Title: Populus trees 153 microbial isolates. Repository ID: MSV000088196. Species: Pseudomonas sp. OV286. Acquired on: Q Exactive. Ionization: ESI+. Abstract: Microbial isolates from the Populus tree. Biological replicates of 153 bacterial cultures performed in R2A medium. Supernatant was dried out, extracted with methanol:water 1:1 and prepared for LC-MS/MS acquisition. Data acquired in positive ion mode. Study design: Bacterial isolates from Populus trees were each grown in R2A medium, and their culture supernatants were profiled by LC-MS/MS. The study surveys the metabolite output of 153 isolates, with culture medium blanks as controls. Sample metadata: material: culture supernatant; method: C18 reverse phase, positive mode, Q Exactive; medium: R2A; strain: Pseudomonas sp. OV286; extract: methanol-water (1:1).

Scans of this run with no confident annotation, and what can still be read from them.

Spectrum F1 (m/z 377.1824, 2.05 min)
strong (>30%): 263.1395 [C14H19N2O3+] 301.1187 [C16H17N2O4+] 343.1295
medium (5-30%): 120.0810 166.0866 [C9H12NO2+] 184.1083 [C8H14N3O2+] 195.0767 [C9H11N2O3+] 212.1033 [C9H14N3O3+] 215.1395 [C10H19N2O3+] 264.1430 300.1347 [C16H18N3O3+] 302.1222 342.1454 [C18H20N3O4+] 344.1328 359.1720 [C18H23N4O4+] 360.1558 [C18H22N3O5+] 377.1831 [precursor]
weak (<5%): 201.1236 [C9H17N2O3+]
ID: The ion is C18H25N4O5+.

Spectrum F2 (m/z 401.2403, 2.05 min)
strong (>30%): 288.1559 [C12H22N3O5+]
medium (5-30%): 112.0759 [C6H10NO+] 129.1024 171.0767 [C7H11N2O3+] 171.1130 [C8H15N2O2+] 175.1081 [C7H15N2O3+] 199.1080 [C9H15N2O3+] 199.1444 [C10H19N2O2+] 227.1394 [C11H19N2O3+] 270.1453 [C12H20N3O4+] 289.1597 401.2403 [precursor]
weak (<5%): 169.0974 [C8H13N2O2+] 284.1609 [C13H22N3O4+] 302.1717 [C13H24N3O5+]
ID: Ion C18H33N4O6+, likely [M+H]+ of C18H32N4O6; structure open.

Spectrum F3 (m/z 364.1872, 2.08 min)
strong (>30%): 171.1131 [C8H15N2O2+] 199.1080 [C9H15N2O3+] 263.1395 [C14H19N2O3+]
medium (5-30%): 110.0966 [C7H12N+] 120.0810 153.1025 [C8H13N2O+] 155.0818 [C7H11N2O2+] 166.0866 [C9H12NO2+] 217.1187 [C9H17N2O4+] 264.1430 303.1708 [C17H23N2O3+] 320.1974 [C17H26N3O3+] 364.1872 [precursor]
ID: [M+H]+ of C18H25N3O5; probably Thr-Pro-Phe, CC(O)C(N)C(=O)N1CCCC1C(=O)NC(Cc1ccccc1)C(=O)O or a near isomer. Class: Polypeptides.
Candidates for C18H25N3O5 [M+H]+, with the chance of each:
Thr-Pro-Phe, CC(O)C(N)C(=O)N1CCCC1C(=O)NC(Cc1ccccc1)C(=O)O (0.75)
not listed (0.25)

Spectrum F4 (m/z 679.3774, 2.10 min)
strong (>30%): 244.1296 [C10H18N3O4+] 341.1825
medium (5-30%): 101.0711 [C4H9N2O+] 147.0766 [C5H11N2O3+] 226.1190 [C10H16N3O3+] 342.1858 451.2304 [C20H31N6O6+] 679.3785 [precursor]
weak (<5%): 436.2560
ID: Best ion formula, uncertain: C31H51N8O9+.

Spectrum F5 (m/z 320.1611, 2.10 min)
strong (>30%): 127.0868 [C6H11N2O+] 155.0817 [C7H11N2O2+]
medium (5-30%): 120.0810 263.1395 [C14H19N2O3+] 303.1344 [C16H19N2O4+] 320.1609 [precursor]
weak (<5%): 128.0900
ID: [M+H]+ of C16H21N3O4; probably Gly-Pro-Phe, NCC(=O)N1CCCC1C(=O)NC(Cc1ccccc1)C(=O)O or a near isomer. Class: Polypeptides.
Candidates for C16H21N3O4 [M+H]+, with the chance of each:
Gly-Pro-Phe, NCC(=O)N1CCCC1C(=O)NC(Cc1ccccc1)C(=O)O (0.74)
not listed (0.26)

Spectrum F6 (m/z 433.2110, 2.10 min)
strong (>30%): 320.1279 [C12H22N3O5S+]
medium (5-30%): 129.1024 171.0767 [C7H11N2O3+] 199.1443 [C10H19N2O2+] 207.0801 227.1393 [C11H19N2O3+] 233.1500 [C10H21N2O4+] 321.1314 433.2128 [precursor]
weak (<5%): 120.0810 143.0817 [C6H11N2O2+] 171.1129 [C8H15N2O2+] 173.1287 [C8H17N2O2+] 199.1080 [C9H15N2O3+] 201.1237 [C9H17N2O3+] 215.1394 [C10H19N2O3+]
ID: Ion C18H33N4O6S+, likely [M+H]+ of C18H32N4O6S; structure open.

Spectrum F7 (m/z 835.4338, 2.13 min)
strong (>30%): 511.2517 568.2736 835.4326 [precursor]
medium (5-30%): 127.0867 [C6H11N2O+] 155.0816 [C7H11N2O2+] 171.0766 [C7H11N2O3+] 244.1295 [C10H18N3O4+] 268.1293 [C12H18N3O4+] 325.1510 394.2457 414.1989 422.2410 493.2410 512.2546 569.2770 592.3103 760.4008 [C35H54N9O10+]
weak (<5%): 250.1550 [C13H20N3O2+]
ID: Best ion formula, uncertain: C37H59N10O12+.

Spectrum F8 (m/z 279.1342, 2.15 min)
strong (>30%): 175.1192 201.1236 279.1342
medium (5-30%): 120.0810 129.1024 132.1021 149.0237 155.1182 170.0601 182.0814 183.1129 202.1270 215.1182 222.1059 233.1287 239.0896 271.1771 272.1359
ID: Best ion formula, uncertain: C14H19N2O4+. A better scan would help confirm this.

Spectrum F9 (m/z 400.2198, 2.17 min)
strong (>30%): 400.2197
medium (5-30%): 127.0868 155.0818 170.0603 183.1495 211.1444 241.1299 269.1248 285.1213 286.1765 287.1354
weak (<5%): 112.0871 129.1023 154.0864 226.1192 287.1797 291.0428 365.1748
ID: Small ions: 155.0818 C7H11N2O2+, 154.0864 C8H12NO2+, 127.0868 C6H11N2O+, 112.0871 C5H10N3+. Formula candidates: C17H30N5O6+ (score 0.10, explains 89%). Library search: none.

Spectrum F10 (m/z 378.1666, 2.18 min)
strong (>30%): 120.0809 185.0923 [C8H13N2O3+] 213.0872 [C9H13N2O4+] 263.1394 [C14H19N2O3+]
medium (5-30%): 125.0711 [C6H9N2O+] 166.0865 [C9H12NO2+] 167.0818 [C8H11N2O2+] 196.0607 [C9H10NO4+] 264.1429 301.1187 [C16H17N2O4+] 343.1293 [C18H19N2O5+] 378.1663 [precursor]
weak (<5%): 116.0708 [C5H10NO2+] 186.0958 342.1816 360.1563 [C18H22N3O5+] 360.1919
ID: [M+H]+ of C18H23N3O6; a weak lead is Asp-Pro-Phe, NC(CC(=O)O)C(=O)N1CCCC1C(=O)NC(Cc1ccccc1)C(=O)O or something close to it. Class: Polypeptides.
Candidates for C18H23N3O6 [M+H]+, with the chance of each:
Asp-Pro-Phe, NC(CC(=O)O)C(=O)N1CCCC1C(=O)NC(Cc1ccccc1)C(=O)O (0.53)
not listed (0.47)

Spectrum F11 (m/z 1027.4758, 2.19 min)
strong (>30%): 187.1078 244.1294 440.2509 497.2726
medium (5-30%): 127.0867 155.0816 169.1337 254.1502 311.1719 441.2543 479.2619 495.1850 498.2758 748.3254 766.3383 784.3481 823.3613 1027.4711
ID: Small ions: 169.1337 C9H17N2O+, 155.0816 C7H11N2O2+, 127.0867 C6H11N2O+. Formula: undetermined. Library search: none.

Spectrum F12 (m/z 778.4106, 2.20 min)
strong (>30%): 454.2302 511.2516 [C22H35N6O8+] 778.4103 [precursor]
medium (5-30%): 127.0867 [C6H11N2O+] 155.0817 [C7H11N2O2+] 187.1079 [C8H15N2O3+] 268.1295 [C12H18N3O4+] 325.1511 357.1774 394.2454 422.2401 455.2332 512.2546 592.3098
weak (<5%): 250.1553 [C13H20N3O2+] 493.2410
ID: Ion C35H56N9O11+, likely [M+H]+ of C35H55N9O11; structure open.
Candidates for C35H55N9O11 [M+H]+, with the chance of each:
CC(C)CC(NC(=O)C1CCCN1C(=O)CN)C(=O)NCC(=O)N1CCCC1C(=O)N1CC(O)CC1C(=O)NCC(=O)N1CCCC1C(=O)NC(C)C(=O)O (in silico) (0.11)
not listed (0.89)

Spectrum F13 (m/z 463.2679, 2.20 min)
strong (>30%): 463.2670 [precursor]
medium (5-30%): 110.0714 [C5H8N3+] 120.0810 129.1024 136.0759 [C8H10NO+] 169.0973 [C8H13N2O2+] 183.1494 [C10H19N2O+] 211.1444 [C11H19N2O2+] 231.1132 [C13H15N2O2+] 259.1081 [C14H15N2O3+] 350.1697 [C15H22N6O4+•] 350.1833 [C16H24N5O4+] 390.2032 [C20H28N3O5+] 446.2405 [C22H32N5O5+]
weak (<5%): 215.1395 [C10H19N2O3+] 245.1290 [C14H17N2O2+] 261.1237 [C14H17N2O3+] 287.1502 [C15H19N4O2+]
ID: Best ion formula, uncertain: C22H35N6O5+. A better scan would help confirm this.

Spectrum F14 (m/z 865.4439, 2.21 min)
strong (>30%): 553.2984 865.4421 [precursor]
medium (5-30%): 127.0867 [C6H11N2O+] 155.0819 [C7H11N2O2+] 268.1297 286.1764 [C13H24N3O4+] 392.1933 410.2042 456.2466 478.2673 535.2903 554.3015 562.2631 580.2735 610.3198 790.4094 [C36H56N9O11+] 847.4313 [C38H59N10O12+]
weak (<5%): 295.1412
ID: Best ion formula, uncertain: C38H61N10O13+.

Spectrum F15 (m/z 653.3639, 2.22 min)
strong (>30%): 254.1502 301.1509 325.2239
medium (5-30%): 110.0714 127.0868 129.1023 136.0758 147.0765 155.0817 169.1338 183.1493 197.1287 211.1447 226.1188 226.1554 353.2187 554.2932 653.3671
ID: Small ions: 169.1338 C9H17N2O+, 155.0817 C7H11N2O2+, 147.0765 C5H11N2O3+, 136.0758 C8H10NO+, 127.0868 C6H11N2O+, 110.0714 C5H8N3+. Formula: undetermined. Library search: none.

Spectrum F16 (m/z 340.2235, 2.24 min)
strong (>30%): 167.1545 [C10H19N2+] 195.1494 [C11H19N2O+] 223.1444 [C12H19N2O2+]
medium (5-30%): 168.1578 196.1529 224.1479 243.1706 [C12H23N2O3+] 340.2235 [precursor]
weak (<5%): 208.1083 [C10H14N3O2+]
ID: Best ion formula, uncertain: C17H30N3O4+.

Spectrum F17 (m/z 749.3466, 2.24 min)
strong (>30%): 120.0810 143.0818 [C6H11N2O2+] 171.0767 [C7H11N2O3+] 242.1140 [C10H16N3O4+] 261.1239 [C14H17N2O3+] 272.1243 [C11H18N3O5+] 300.1200 318.1459 357.1413 361.1889 [C19H21N8+] 389.1828 414.1625 504.2097 513.2314 602.2789 [C24H40N7O11+] 632.3055 [C29H42N7O9+] 660.2994 [C30H42N7O10+] 749.3470 [precursor]
ID: Ion C33H49N8O12+, likely [M+H]+ of C33H48N8O12; structure open.

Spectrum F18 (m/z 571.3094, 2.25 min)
strong (>30%): 130.0501 [C5H8NO3+] 147.0766 [C5H11N2O3+] 260.1609 [C11H22N3O4+] 326.1717 [C15H24N3O5+] 365.2189 [C18H29N4O4+]
medium (5-30%): 129.1024 169.0975 [C8H13N2O2+] 169.1338 [C9H17N2O+] 183.1496 [C10H19N2O+] 201.1236 [C9H17N2O3+] 211.1445 [C11H19N2O2+] 272.1611 [C12H22N3O4+] 294.1454 [C14H20N3O4+] 294.1817 [C15H24N3O3+] 312.1558 [C14H22N3O5+] 383.2297 [C18H31N4O5+] 397.2453 [C19H33N4O5+] 464.2873
ID: Ion C25H43N6O9+, likely [M+H]+ of C25H42N6O9; structure open.

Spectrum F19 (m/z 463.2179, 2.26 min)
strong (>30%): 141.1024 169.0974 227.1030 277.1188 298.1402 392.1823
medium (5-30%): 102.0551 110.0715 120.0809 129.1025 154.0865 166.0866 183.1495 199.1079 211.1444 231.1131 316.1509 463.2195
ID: Small ions: 169.0974 C8H13N2O2+, 166.0866 C9H12NO2+, 154.0865 C8H12NO2+, 141.1024 C7H13N2O+, 110.0715 C5H8N3+, 102.0551 C4H8NO2+. Formula: undetermined. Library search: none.

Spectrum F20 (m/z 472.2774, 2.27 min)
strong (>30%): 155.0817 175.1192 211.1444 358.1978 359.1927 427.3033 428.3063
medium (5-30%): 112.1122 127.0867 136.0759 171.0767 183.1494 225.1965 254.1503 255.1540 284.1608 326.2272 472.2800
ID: Small ions: 171.0767 C7H11N2O3+, 155.0817 C7H11N2O2+, 136.0759 C8H10NO+, 127.0867 C6H11N2O+, 112.1122 C7H14N+. Formula: undetermined. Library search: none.

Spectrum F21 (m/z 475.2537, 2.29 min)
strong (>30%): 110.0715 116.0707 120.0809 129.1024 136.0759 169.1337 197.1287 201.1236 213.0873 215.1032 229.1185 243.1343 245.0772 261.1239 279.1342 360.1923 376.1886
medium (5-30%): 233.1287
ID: Small ions: 169.1337 C9H17N2O+, 136.0759 C8H10NO+, 116.0707 C5H10NO2+, 110.0715 C5H8N3+. Commonly read as 136.0759 (tyrosine immonium), 110.0715 (histidine immonium), though other structures fit. Formula: undetermined. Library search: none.

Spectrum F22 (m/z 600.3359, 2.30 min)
strong (>30%): 171.0767 [C7H11N2O3+] 270.1451 [C12H20N3O4+] 345.1773 [C14H25N4O6+]
medium (5-30%): 110.0713 [C5H8N3+] 129.1024 175.1079 [C7H15N2O3+] 183.1496 [C10H19N2O+] 211.1445 [C11H19N2O2+] 242.1497 [C11H20N3O3+] 284.1609 [C13H22N3O4+] 346.1813 369.2504 [C18H33N4O4+] 397.2451 412.2203 [C18H30N5O6+] 426.2351 [C19H32N5O6+] 487.2514 [C20H35N6O8+] 497.3109 600.3389 [precursor]
ID: Ion C26H46N7O9+, likely [M+H]+ of C26H45N7O9; structure open. A better scan would help confirm this.

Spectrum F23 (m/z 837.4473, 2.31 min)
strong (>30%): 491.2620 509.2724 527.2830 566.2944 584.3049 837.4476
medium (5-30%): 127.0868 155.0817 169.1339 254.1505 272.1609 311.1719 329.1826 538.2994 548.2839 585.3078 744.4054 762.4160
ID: Losses from the precursor: C2H5NO2 to 762.4160. Small ions: 169.1339 C9H17N2O+, 155.0817 C7H11N2O2+, 127.0868 C6H11N2O+. Formula: undetermined. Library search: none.

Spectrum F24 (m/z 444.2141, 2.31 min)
strong (>30%): 136.0759 [C8H10NO+] 299.1394 [C17H19N2O3+]
medium (5-30%): 129.1024 169.1338 [C9H17N2O+] 173.0923 [C7H13N2O3+] 185.0923 [C8H13N2O3+] 213.0872 [C9H13N2O4+] 281.1499 [C14H21N2O4+] 300.1428 312.1557 [C14H22N3O5+]
weak (<5%): 137.0791 175.1193 197.1285 [C10H17N2O2+] 211.1444 [C11H19N2O2+] 327.1347 [C18H19N2O4+]
ID: [M+H]+ of C23H29N3O6; a weak lead is Tyr-Tyr-Val, CC(C)C(NC(=O)C(Cc1ccc(O)cc1)NC(=O)C(N)Cc1ccc(O)cc1)C(=O)O or something close to it.
Candidates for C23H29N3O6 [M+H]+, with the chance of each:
Tyr-Tyr-Val, CC(C)C(NC(=O)C(Cc1ccc(O)cc1)NC(=O)C(N)Cc1ccc(O)cc1)C(=O)O (0.52)
not listed (0.48)

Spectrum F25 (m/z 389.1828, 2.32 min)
strong (>30%): 157.0975 [C7H13N2O2+] 185.0924 [C8H13N2O3+] 188.0709 [C11H10NO2+] 302.1503 [C16H20N3O3+]
medium (5-30%): 110.0715 [C5H8N3+] 116.0708 [C5H10NO2+] 120.0810 129.1023 132.0657 [C5H10NO3+] 132.1021 [C6H14NO2+] 133.0861 159.0919 [C10H11N2+] 173.1286 [C8H17N2O2+] 205.0975 [C11H13N2O2+] 230.1026 [C10H16NO5+] 231.1343 [C10H19N2O4+] 303.1537 389.1834 [precursor]
ID: [M+H]+ of C19H24N4O5; a weak lead is NC(CO)C(=O)N1CCCC1C(=O)NC(Cc1c[nH]c2ccccc12)C(=O)O or something close to it. Class: Carboxylic acids and derivatives.
Candidates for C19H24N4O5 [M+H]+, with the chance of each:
NC(CO)C(=O)N1CCCC1C(=O)NC(Cc1c[nH]c2ccccc12)C(=O)O (0.29)
not listed (0.71)
